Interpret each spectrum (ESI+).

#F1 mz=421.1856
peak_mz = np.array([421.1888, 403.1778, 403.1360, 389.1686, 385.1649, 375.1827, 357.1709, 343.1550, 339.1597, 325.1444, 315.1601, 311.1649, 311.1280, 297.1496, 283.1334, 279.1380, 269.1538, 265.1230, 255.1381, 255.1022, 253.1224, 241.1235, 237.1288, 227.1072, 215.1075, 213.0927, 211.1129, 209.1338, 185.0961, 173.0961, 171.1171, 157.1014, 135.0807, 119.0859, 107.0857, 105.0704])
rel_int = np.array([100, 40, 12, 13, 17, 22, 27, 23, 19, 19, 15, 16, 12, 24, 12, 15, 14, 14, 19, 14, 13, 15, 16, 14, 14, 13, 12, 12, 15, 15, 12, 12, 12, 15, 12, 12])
C22H29O8+; most likely C22H28O8 as [M+H]+. No structure assigned. Observed at 6.2 min.
Peak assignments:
m/z 421.1888 C22H29O8+ (precursor)
m/z 385.1649 C22H25O6+
m/z 357.1709 C21H25O5+
m/z 343.1550 C20H23O5+
m/z 339.1597 C21H23O4+
m/z 325.1444 C20H21O4+
m/z 315.1601 C19H23O4+
m/z 311.1649 C20H23O3+
m/z 311.1280 C19H19O4+
m/z 297.1496 C19H21O3+
m/z 283.1334 C18H19O3+
m/z 279.1380 C19H19O2+
m/z 269.1538 C18H21O2+
m/z 255.1381 C17H19O2+
m/z 255.1022 C16H15O3+
m/z 253.1224 C17H17O2+
m/z 241.1235 C16H17O2+
m/z 237.1288 C17H17O+
m/z 227.1072 C15H15O2+
m/z 215.1075 C14H15O2+
m/z 211.1129 C15H15O+
m/z 209.1338 C16H17+
m/z 185.0961 C13H13O+
m/z 173.0961 C12H13O+
m/z 171.1171 C13H15+
m/z 157.1014 C12H13+
m/z 135.0807 C9H11O+
m/z 119.0859 C9H11+
m/z 107.0857 C8H11+
m/z 105.0704 C8H9+

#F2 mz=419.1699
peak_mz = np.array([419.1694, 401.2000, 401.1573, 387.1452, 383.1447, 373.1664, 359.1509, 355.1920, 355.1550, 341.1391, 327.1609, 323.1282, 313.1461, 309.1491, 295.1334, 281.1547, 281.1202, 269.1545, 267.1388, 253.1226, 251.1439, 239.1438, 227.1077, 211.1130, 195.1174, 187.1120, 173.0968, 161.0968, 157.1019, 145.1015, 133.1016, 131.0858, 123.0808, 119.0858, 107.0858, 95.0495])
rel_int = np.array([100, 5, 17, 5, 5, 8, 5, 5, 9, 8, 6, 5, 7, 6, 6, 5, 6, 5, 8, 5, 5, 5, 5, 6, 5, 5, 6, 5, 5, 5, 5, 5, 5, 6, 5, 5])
Ion formula probably C22H27O8+. A better scan would help confirm this. Observed at 6.2 min.
Peak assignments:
m/z 419.1694 C22H27O8+ (precursor)
m/z 387.1452 C21H23O7+
m/z 373.1664 C21H25O6+
m/z 359.1509 C20H23O6+
m/z 355.1550 C21H23O5+
m/z 341.1391 C20H21O5+
m/z 327.1609 C20H23O4+
m/z 323.1282 C20H19O4+
m/z 309.1491 C20H21O3+
m/z 295.1334 C19H19O3+
m/z 281.1547 C19H21O2+
m/z 269.1545 C18H21O2+
m/z 267.1388 C18H19O2+
m/z 253.1226 C17H17O2+
m/z 251.1439 C18H19O+
m/z 239.1438 C17H19O+
m/z 227.1077 C15H15O2+
m/z 211.1130 C15H15O+
m/z 195.1174 C15H15+
m/z 187.1120 C13H15O+
m/z 173.0968 C12H13O+
m/z 161.0968 C11H13O+
m/z 157.1019 C12H13+
m/z 145.1015 C11H13+
m/z 133.1016 C10H13+
m/z 131.0858 C10H11+
m/z 123.0808 C8H11O+
m/z 119.0858 C9H11+
m/z 107.0858 C8H11+
m/z 95.0495 C6H7O+

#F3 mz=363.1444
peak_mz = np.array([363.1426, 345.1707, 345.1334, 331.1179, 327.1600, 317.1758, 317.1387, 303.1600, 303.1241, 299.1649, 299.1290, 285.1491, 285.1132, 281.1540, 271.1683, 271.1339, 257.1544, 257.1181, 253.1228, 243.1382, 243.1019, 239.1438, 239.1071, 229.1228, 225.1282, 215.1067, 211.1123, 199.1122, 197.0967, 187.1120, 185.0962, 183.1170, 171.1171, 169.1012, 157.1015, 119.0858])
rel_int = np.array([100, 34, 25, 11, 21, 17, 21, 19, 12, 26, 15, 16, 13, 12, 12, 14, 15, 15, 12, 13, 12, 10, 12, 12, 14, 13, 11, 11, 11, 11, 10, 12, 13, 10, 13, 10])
C19H23O7+; most likely C19H22O7 as [M+H]+. No structure assigned. Observed at 6.2 min.
Peak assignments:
m/z 363.1426 C19H23O7+ (precursor)
m/z 345.1334 C19H21O6+
m/z 331.1179 C18H19O6+
m/z 317.1387 C18H21O5+
m/z 303.1241 C17H19O5+
m/z 299.1290 C18H19O4+
m/z 285.1491 C18H21O3+
m/z 285.1132 C17H17O4+
m/z 271.1339 C17H19O3+
m/z 257.1544 C17H21O2+
m/z 257.1181 C16H17O3+
m/z 253.1228 C17H17O2+
m/z 243.1382 C16H19O2+
m/z 243.1019 C15H15O3+
m/z 239.1438 C17H19O+
m/z 239.1071 C16H15O2+
m/z 229.1228 C15H17O2+
m/z 225.1282 C16H17O+
m/z 215.1067 C14H15O2+
m/z 211.1123 C15H15O+
m/z 199.1122 C14H15O+
m/z 197.0967 C14H13O+
m/z 187.1120 C13H15O+
m/z 185.0962 C13H13O+
m/z 183.1170 C14H15+
m/z 171.1171 C13H15+
m/z 169.1012 C13H13+
m/z 157.1015 C12H13+
m/z 119.0858 C9H11+

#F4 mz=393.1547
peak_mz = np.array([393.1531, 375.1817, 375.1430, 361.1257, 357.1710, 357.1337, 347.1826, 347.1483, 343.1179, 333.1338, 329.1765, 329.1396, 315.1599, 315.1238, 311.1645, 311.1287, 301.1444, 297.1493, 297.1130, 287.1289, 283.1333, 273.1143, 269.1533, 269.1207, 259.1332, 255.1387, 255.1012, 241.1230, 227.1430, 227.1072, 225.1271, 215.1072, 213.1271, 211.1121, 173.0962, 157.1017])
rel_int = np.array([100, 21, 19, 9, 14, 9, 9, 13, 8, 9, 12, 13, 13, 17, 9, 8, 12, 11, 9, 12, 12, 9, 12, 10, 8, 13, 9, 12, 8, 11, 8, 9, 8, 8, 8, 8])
Composition C20H25O8+; not identified further. Observed at 6.2 min.
Peak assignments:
m/z 393.1531 C20H25O8+ (precursor)
m/z 375.1430 C20H23O7+
m/z 357.1337 C20H21O6+
m/z 347.1483 C19H23O6+
m/z 343.1179 C19H19O6+
m/z 333.1338 C18H21O6+
m/z 329.1396 C19H21O5+
m/z 315.1599 C19H23O4+
m/z 315.1238 C18H19O5+
m/z 311.1287 C19H19O4+
m/z 301.1444 C18H21O4+
m/z 297.1493 C19H21O3+
m/z 297.1130 C18H17O4+
m/z 287.1289 C17H19O4+
m/z 283.1333 C18H19O3+
m/z 269.1533 C18H21O2+
m/z 259.1332 C16H19O3+
m/z 255.1387 C17H19O2+
m/z 255.1012 C16H15O3+
m/z 241.1230 C16H17O2+
m/z 227.1430 C16H19O+
m/z 227.1072 C15H15O2+
m/z 225.1271 C16H17O+
m/z 215.1072 C14H15O2+
m/z 213.1271 C15H17O+
m/z 211.1121 C15H15O+
m/z 173.0962 C12H13O+
m/z 157.1017 C12H13+

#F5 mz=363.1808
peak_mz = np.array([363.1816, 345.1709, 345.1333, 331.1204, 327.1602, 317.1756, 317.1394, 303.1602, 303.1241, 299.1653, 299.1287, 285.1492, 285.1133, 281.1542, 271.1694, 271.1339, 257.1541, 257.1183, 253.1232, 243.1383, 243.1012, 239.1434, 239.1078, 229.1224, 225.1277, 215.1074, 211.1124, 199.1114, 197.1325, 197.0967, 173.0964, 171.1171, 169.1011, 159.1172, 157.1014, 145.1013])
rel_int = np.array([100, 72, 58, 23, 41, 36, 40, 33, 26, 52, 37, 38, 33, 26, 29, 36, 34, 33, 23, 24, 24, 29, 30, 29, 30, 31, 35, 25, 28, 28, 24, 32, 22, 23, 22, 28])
C20H27O6+; most likely C20H26O6 as [M+H]+. No structure assigned. Observed at 6.2 min.
Peak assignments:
m/z 363.1816 C20H27O6+ (precursor)
m/z 345.1709 C20H25O5+
m/z 327.1602 C20H23O4+
m/z 317.1756 C19H25O4+
m/z 317.1394 C18H21O5+
m/z 303.1602 C18H23O4+
m/z 303.1241 C17H19O5+
m/z 299.1653 C19H23O3+
m/z 299.1287 C18H19O4+
m/z 285.1492 C18H21O3+
m/z 285.1133 C17H17O4+
m/z 281.1542 C19H21O2+
m/z 271.1694 C18H23O2+
m/z 271.1339 C17H19O3+
m/z 257.1541 C17H21O2+
m/z 257.1183 C16H17O3+
m/z 253.1232 C17H17O2+
m/z 243.1383 C16H19O2+
m/z 243.1012 C15H15O3+
m/z 239.1434 C17H19O+
m/z 229.1224 C15H17O2+
m/z 225.1277 C16H17O+
m/z 215.1074 C14H15O2+
m/z 211.1124 C15H15O+
m/z 199.1114 C14H15O+
m/z 197.1325 C15H17+
m/z 197.0967 C14H13O+
m/z 173.0964 C12H13O+
m/z 171.1171 C13H15+
m/z 169.1011 C13H13+
m/z 159.1172 C12H15+
m/z 157.1014 C12H13+
m/z 145.1013 C11H13+

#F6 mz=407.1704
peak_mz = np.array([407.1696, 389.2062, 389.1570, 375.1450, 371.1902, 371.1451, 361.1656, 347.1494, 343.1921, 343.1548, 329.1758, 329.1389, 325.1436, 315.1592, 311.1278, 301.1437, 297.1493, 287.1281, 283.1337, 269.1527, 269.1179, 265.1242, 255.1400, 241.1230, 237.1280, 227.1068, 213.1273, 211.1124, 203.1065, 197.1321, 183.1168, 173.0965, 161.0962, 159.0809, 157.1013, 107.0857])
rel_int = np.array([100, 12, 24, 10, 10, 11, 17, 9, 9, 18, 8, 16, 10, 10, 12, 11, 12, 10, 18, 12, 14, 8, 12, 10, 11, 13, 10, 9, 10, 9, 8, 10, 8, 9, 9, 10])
C21H27O8+; most likely C21H26O8 as [M+H]+. No structure assigned. Observed at 6.3 min.
Peak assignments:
m/z 407.1696 C21H27O8+ (precursor)
m/z 375.1450 C20H23O7+
m/z 361.1656 C20H25O6+
m/z 347.1494 C19H23O6+
m/z 343.1548 C20H23O5+
m/z 329.1758 C20H25O4+
m/z 329.1389 C19H21O5+
m/z 325.1436 C20H21O4+
m/z 315.1592 C19H23O4+
m/z 311.1278 C19H19O4+
m/z 301.1437 C18H21O4+
m/z 297.1493 C19H21O3+
m/z 287.1281 C17H19O4+
m/z 283.1337 C18H19O3+
m/z 269.1179 C17H17O3+
m/z 241.1230 C16H17O2+
m/z 237.1280 C17H17O+
m/z 227.1068 C15H15O2+
m/z 213.1273 C15H17O+
m/z 211.1124 C15H15O+
m/z 203.1065 C13H15O2+
m/z 197.1321 C15H17+
m/z 183.1168 C14H15+
m/z 173.0965 C12H13O+
m/z 161.0962 C11H13O+
m/z 159.0809 C11H11O+
m/z 157.1013 C12H13+
m/z 107.0857 C8H11+

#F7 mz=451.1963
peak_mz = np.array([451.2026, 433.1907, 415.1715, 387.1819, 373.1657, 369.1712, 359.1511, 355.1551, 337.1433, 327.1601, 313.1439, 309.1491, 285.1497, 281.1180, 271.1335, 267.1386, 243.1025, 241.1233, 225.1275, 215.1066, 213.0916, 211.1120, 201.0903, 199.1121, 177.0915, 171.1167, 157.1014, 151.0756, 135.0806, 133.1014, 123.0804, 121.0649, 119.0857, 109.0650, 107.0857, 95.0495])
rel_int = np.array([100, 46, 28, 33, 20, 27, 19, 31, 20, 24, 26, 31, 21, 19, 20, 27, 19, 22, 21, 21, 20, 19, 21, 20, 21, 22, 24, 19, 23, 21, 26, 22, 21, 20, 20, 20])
Ion formula probably C23H31O9+. Observed at 6.3 min.
Peak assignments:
m/z 387.1819 C22H27O6+
m/z 373.1657 C21H25O6+
m/z 369.1712 C22H25O5+
m/z 355.1551 C21H23O5+
m/z 337.1433 C21H21O4+
m/z 327.1601 C20H23O4+
m/z 313.1439 C19H21O4+
m/z 309.1491 C20H21O3+
m/z 285.1497 C18H21O3+
m/z 271.1335 C17H19O3+
m/z 267.1386 C18H19O2+
m/z 243.1025 C15H15O3+
m/z 241.1233 C16H17O2+
m/z 225.1275 C16H17O+
m/z 215.1066 C14H15O2+
m/z 213.0916 C14H13O2+
m/z 211.1120 C15H15O+
m/z 199.1121 C14H15O+
m/z 177.0915 C11H13O2+
m/z 171.1167 C13H15+
m/z 157.1014 C12H13+
m/z 151.0756 C9H11O2+
m/z 135.0806 C9H11O+
m/z 133.1014 C10H13+
m/z 123.0804 C8H11O+
m/z 121.0649 C8H9O+
m/z 119.0857 C9H11+
m/z 109.0650 C7H9O+
m/z 107.0857 C8H11+
m/z 95.0495 C6H7O+

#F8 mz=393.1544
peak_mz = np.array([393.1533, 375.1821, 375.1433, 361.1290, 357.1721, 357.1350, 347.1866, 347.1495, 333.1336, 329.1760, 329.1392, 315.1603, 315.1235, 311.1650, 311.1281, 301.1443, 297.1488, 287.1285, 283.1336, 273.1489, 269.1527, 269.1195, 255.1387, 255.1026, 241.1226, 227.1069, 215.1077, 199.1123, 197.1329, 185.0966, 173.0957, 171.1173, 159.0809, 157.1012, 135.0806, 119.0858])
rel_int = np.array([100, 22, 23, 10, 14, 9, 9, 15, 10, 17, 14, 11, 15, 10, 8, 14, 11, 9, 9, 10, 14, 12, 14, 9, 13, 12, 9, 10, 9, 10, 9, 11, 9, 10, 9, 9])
C20H25O8+; most likely C20H24O8 as [M+H]+. No structure assigned. Observed at 6.3 min.
Peak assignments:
m/z 393.1533 C20H25O8+ (precursor)
m/z 375.1433 C20H23O7+
m/z 361.1290 C19H21O7+
m/z 357.1350 C20H21O6+
m/z 347.1495 C19H23O6+
m/z 333.1336 C18H21O6+
m/z 329.1392 C19H21O5+
m/z 315.1603 C19H23O4+
m/z 315.1235 C18H19O5+
m/z 311.1281 C19H19O4+
m/z 301.1443 C18H21O4+
m/z 297.1488 C19H21O3+
m/z 287.1285 C17H19O4+
m/z 283.1336 C18H19O3+
m/z 273.1489 C17H21O3+
m/z 255.1387 C17H19O2+
m/z 255.1026 C16H15O3+
m/z 241.1226 C16H17O2+
m/z 227.1069 C15H15O2+
m/z 215.1077 C14H15O2+
m/z 199.1123 C14H15O+
m/z 197.1329 C15H17+
m/z 185.0966 C13H13O+
m/z 173.0957 C12H13O+
m/z 171.1173 C13H15+
m/z 159.0809 C11H11O+
m/z 157.1012 C12H13+
m/z 135.0806 C9H11O+
m/z 119.0858 C9H11+

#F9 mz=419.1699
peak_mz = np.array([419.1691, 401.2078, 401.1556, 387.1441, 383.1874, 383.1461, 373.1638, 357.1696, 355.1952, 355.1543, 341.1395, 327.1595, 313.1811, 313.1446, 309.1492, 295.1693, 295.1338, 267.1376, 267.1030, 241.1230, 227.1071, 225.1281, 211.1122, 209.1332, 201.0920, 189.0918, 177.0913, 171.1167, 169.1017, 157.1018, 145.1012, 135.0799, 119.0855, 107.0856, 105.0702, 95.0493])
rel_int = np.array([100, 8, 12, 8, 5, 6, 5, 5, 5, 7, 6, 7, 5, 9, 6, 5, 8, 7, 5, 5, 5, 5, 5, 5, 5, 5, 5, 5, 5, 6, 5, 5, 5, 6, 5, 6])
Ion formula probably C22H27O8+. Observed at 6.3 min.
Ranked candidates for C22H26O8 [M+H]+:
CC(=O)OC1CC(C(=O)O)C2(C)CCC3C(=O)OC(c4ccoc4)CC3(C)C2C1=O (30%)
COC(=O)C1CC(OC=O)C(=O)C2C1(C)CCC1C(=O)OC(c3ccoc3)CC12C (13%)
COC(=O)C1CC(C(=O)O)C(=O)C2C1(C)CCC1C(=O)OC(c3ccoc3)CC12C (4%)
something else (53%)
Peak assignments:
m/z 419.1691 C22H27O8+ (precursor)
m/z 387.1441 C21H23O7+
m/z 373.1638 C21H25O6+
m/z 357.1696 C21H25O5+
m/z 355.1543 C21H23O5+
m/z 341.1395 C20H21O5+
m/z 327.1595 C20H23O4+
m/z 313.1811 C20H25O3+
m/z 313.1446 C19H21O4+
m/z 309.1492 C20H21O3+
m/z 295.1693 C20H23O2+
m/z 295.1338 C19H19O3+
m/z 267.1376 C18H19O2+
m/z 267.1030 C17H15O3+
m/z 241.1230 C16H17O2+
m/z 227.1071 C15H15O2+
m/z 225.1281 C16H17O+
m/z 211.1122 C15H15O+
m/z 209.1332 C16H17+
m/z 201.0920 C13H13O2+
m/z 189.0918 C12H13O2+
m/z 177.0913 C11H13O2+
m/z 171.1167 C13H15+
m/z 169.1017 C13H13+
m/z 157.1018 C12H13+
m/z 145.1012 C11H13+
m/z 135.0799 C9H11O+
m/z 119.0855 C9H11+
m/z 107.0856 C8H11+
m/z 105.0702 C8H9+
m/z 95.0493 C6H7O+

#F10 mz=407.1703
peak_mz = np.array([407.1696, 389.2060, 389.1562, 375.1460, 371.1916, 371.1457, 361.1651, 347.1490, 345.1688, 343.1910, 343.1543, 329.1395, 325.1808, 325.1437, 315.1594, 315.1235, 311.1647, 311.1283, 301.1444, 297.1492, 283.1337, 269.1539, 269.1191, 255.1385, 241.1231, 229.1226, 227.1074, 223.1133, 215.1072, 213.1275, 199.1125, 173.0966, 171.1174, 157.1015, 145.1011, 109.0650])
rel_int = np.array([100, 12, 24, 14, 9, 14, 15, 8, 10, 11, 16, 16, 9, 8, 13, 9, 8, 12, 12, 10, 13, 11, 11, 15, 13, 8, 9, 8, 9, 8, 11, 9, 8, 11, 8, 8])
C21H27O8+; most likely C21H26O8 as [M+H]+. No structure assigned. Observed at 6.4 min.
Peak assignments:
m/z 407.1696 C21H27O8+ (precursor)
m/z 375.1460 C20H23O7+
m/z 361.1651 C20H25O6+
m/z 347.1490 C19H23O6+
m/z 343.1543 C20H23O5+
m/z 329.1395 C19H21O5+
m/z 325.1437 C20H21O4+
m/z 315.1594 C19H23O4+
m/z 315.1235 C18H19O5+
m/z 311.1647 C20H23O3+
m/z 311.1283 C19H19O4+
m/z 301.1444 C18H21O4+
m/z 297.1492 C19H21O3+
m/z 283.1337 C18H19O3+
m/z 269.1539 C18H21O2+
m/z 255.1385 C17H19O2+
m/z 241.1231 C16H17O2+
m/z 229.1226 C15H17O2+
m/z 227.1074 C15H15O2+
m/z 215.1072 C14H15O2+
m/z 213.1275 C15H17O+
m/z 199.1125 C14H15O+
m/z 173.0966 C12H13O+
m/z 171.1174 C13H15+
m/z 157.1015 C12H13+
m/z 145.1011 C11H13+
m/z 109.0650 C7H9O+

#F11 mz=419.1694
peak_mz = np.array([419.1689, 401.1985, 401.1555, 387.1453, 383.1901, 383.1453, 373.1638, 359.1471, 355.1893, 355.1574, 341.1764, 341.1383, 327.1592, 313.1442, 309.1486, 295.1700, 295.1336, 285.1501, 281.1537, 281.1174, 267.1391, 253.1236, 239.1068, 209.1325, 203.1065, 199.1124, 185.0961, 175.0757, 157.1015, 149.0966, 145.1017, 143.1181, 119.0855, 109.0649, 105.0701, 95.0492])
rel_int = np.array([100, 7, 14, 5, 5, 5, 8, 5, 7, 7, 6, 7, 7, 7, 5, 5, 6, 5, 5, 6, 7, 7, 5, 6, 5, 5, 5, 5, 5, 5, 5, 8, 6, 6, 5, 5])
Composition C22H27O8+; not identified further. A better scan would help confirm this. Observed at 6.4 min.
Peak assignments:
m/z 419.1689 C22H27O8+ (precursor)
m/z 387.1453 C21H23O7+
m/z 373.1638 C21H25O6+
m/z 341.1764 C21H25O4+
m/z 341.1383 C20H21O5+
m/z 327.1592 C20H23O4+
m/z 313.1442 C19H21O4+
m/z 309.1486 C20H21O3+
m/z 295.1700 C20H23O2+
m/z 295.1336 C19H19O3+
m/z 285.1501 C18H21O3+
m/z 281.1537 C19H21O2+
m/z 281.1174 C18H17O3+
m/z 267.1391 C18H19O2+
m/z 253.1236 C17H17O2+
m/z 239.1068 C16H15O2+
m/z 209.1325 C16H17+
m/z 203.1065 C13H15O2+
m/z 199.1124 C14H15O+
m/z 185.0961 C13H13O+
m/z 175.0757 C11H11O2+
m/z 157.1015 C12H13+
m/z 149.0966 C10H13O+
m/z 145.1017 C11H13+
m/z 119.0855 C9H11+
m/z 109.0649 C7H9O+
m/z 105.0701 C8H9+
m/z 95.0492 C6H7O+

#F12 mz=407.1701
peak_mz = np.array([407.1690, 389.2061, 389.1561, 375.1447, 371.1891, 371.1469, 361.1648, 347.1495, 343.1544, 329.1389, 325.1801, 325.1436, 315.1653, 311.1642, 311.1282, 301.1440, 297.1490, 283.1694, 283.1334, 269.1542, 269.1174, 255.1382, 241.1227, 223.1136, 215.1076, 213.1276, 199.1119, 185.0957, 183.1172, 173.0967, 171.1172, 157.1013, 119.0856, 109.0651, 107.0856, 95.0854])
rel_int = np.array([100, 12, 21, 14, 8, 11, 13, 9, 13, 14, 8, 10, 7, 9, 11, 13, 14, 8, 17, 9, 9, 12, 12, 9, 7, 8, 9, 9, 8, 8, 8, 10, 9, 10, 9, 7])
C21H27O8+; most likely C21H26O8 as [M+H]+. No structure assigned. Observed at 6.5 min.
Peak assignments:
m/z 407.1690 C21H27O8+ (precursor)
m/z 375.1447 C20H23O7+
m/z 361.1648 C20H25O6+
m/z 347.1495 C19H23O6+
m/z 343.1544 C20H23O5+
m/z 329.1389 C19H21O5+
m/z 325.1436 C20H21O4+
m/z 311.1642 C20H23O3+
m/z 311.1282 C19H19O4+
m/z 301.1440 C18H21O4+
m/z 297.1490 C19H21O3+
m/z 283.1694 C19H23O2+
m/z 283.1334 C18H19O3+
m/z 269.1542 C18H21O2+
m/z 269.1174 C17H17O3+
m/z 255.1382 C17H19O2+
m/z 241.1227 C16H17O2+
m/z 215.1076 C14H15O2+
m/z 213.1276 C15H17O+
m/z 199.1119 C14H15O+
m/z 185.0957 C13H13O+
m/z 183.1172 C14H15+
m/z 173.0967 C12H13O+
m/z 171.1172 C13H15+
m/z 157.1013 C12H13+
m/z 119.0856 C9H11+
m/z 109.0651 C7H9O+
m/z 107.0856 C8H11+
m/z 95.0854 C7H11+

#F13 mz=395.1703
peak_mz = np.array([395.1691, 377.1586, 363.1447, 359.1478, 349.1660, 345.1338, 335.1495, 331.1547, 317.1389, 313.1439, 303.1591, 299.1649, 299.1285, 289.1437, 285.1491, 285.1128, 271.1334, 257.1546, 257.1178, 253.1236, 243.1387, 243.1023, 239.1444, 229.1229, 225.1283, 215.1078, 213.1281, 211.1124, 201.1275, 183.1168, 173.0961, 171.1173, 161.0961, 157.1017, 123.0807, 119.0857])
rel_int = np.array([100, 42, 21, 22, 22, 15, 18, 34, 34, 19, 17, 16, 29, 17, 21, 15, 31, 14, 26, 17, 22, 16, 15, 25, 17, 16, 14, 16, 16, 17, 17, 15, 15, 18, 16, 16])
C20H27O8+; most likely C20H26O8 as [M+H]+. No structure assigned. Observed at 6.5 min.
Peak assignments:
m/z 395.1691 C20H27O8+ (precursor)
m/z 363.1447 C19H23O7+
m/z 349.1660 C19H25O6+
m/z 345.1338 C19H21O6+
m/z 335.1495 C18H23O6+
m/z 331.1547 C19H23O5+
m/z 317.1389 C18H21O5+
m/z 313.1439 C19H21O4+
m/z 303.1591 C18H23O4+
m/z 299.1649 C19H23O3+
m/z 299.1285 C18H19O4+
m/z 289.1437 C17H21O4+
m/z 285.1491 C18H21O3+
m/z 285.1128 C17H17O4+
m/z 271.1334 C17H19O3+
m/z 257.1546 C17H21O2+
m/z 257.1178 C16H17O3+
m/z 253.1236 C17H17O2+
m/z 243.1387 C16H19O2+
m/z 243.1023 C15H15O3+
m/z 239.1444 C17H19O+
m/z 229.1229 C15H17O2+
m/z 225.1283 C16H17O+
m/z 215.1078 C14H15O2+
m/z 213.1281 C15H17O+
m/z 211.1124 C15H15O+
m/z 201.1275 C14H17O+
m/z 183.1168 C14H15+
m/z 173.0961 C12H13O+
m/z 171.1173 C13H15+
m/z 161.0961 C11H13O+
m/z 157.1017 C12H13+
m/z 123.0807 C8H11O+
m/z 119.0857 C9H11+

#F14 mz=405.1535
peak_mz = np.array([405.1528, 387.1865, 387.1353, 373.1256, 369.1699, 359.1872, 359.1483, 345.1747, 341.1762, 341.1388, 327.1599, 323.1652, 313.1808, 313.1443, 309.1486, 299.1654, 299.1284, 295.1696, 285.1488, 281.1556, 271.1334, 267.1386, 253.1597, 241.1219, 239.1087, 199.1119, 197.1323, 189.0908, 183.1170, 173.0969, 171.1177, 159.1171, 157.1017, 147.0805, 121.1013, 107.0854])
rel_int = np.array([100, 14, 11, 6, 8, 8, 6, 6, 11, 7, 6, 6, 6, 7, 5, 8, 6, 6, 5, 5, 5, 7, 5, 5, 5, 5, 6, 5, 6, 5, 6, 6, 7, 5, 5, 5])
Reads as calcium adduct ion (CaC16H31NO6S+). Observed at 6.6 min.

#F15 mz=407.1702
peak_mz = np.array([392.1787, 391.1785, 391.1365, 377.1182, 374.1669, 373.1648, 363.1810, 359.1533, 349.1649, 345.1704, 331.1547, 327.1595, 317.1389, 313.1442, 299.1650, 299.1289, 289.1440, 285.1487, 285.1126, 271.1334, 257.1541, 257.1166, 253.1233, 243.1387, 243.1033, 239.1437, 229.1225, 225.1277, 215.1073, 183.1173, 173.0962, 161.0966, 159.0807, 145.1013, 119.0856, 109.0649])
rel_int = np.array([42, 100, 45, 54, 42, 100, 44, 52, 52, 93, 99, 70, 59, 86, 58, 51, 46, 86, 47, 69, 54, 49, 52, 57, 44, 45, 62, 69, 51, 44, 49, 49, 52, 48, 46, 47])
Ion formula probably C21H27O8+. Observed at 6.6 min.
Peak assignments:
m/z 363.1810 C20H27O6+
m/z 349.1649 C19H25O6+
m/z 345.1704 C20H25O5+
m/z 331.1547 C19H23O5+
m/z 327.1595 C20H23O4+
m/z 317.1389 C18H21O5+
m/z 313.1442 C19H21O4+
m/z 299.1650 C19H23O3+
m/z 299.1289 C18H19O4+
m/z 289.1440 C17H21O4+
m/z 285.1487 C18H21O3+
m/z 285.1126 C17H17O4+
m/z 271.1334 C17H19O3+
m/z 257.1541 C17H21O2+
m/z 253.1233 C17H17O2+
m/z 243.1387 C16H19O2+
m/z 239.1437 C17H19O+
m/z 229.1225 C15H17O2+
m/z 225.1277 C16H17O+
m/z 215.1073 C14H15O2+
m/z 183.1173 C14H15+
m/z 173.0962 C12H13O+
m/z 161.0966 C11H13O+
m/z 159.0807 C11H11O+
m/z 145.1013 C11H13+
m/z 119.0856 C9H11+
m/z 109.0649 C7H9O+

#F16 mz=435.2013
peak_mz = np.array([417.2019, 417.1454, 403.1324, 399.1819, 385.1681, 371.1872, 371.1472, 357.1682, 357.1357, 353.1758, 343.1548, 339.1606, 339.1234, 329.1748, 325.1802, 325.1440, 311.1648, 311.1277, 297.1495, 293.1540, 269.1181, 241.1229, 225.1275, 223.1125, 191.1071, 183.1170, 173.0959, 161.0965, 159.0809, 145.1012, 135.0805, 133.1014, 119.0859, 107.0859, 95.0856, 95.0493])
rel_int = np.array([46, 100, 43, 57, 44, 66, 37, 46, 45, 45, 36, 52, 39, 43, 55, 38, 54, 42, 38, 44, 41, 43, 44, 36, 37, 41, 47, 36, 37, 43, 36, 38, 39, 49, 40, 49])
Ion formula probably C23H31O8+. Observed at 6.6 min.
Peak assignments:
m/z 399.1819 C23H27O6+
m/z 371.1872 C22H27O5+
m/z 353.1758 C22H25O4+
m/z 343.1548 C20H23O5+
m/z 339.1606 C21H23O4+
m/z 339.1234 C20H19O5+
m/z 329.1748 C20H25O4+
m/z 325.1802 C21H25O3+
m/z 325.1440 C20H21O4+
m/z 311.1648 C20H23O3+
m/z 297.1495 C19H21O3+
m/z 293.1540 C20H21O2+
m/z 269.1181 C17H17O3+
m/z 241.1229 C16H17O2+
m/z 225.1275 C16H17O+
m/z 223.1125 C16H15O+
m/z 191.1071 C12H15O2+
m/z 183.1170 C14H15+
m/z 173.0959 C12H13O+
m/z 161.0965 C11H13O+
m/z 159.0809 C11H11O+
m/z 145.1012 C11H13+
m/z 135.0805 C9H11O+
m/z 133.1014 C10H13+
m/z 119.0859 C9H11+
m/z 107.0859 C8H11+
m/z 95.0856 C7H11+
m/z 95.0493 C6H7O+

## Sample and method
Source given for the study: environmental samples
Mass spectrometer: Q Exactive
Sample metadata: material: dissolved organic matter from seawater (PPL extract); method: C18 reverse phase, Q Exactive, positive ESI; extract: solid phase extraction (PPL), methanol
Study: Lab ETNP 2017 and 2018
Keywords: DOM, marine metabolomes
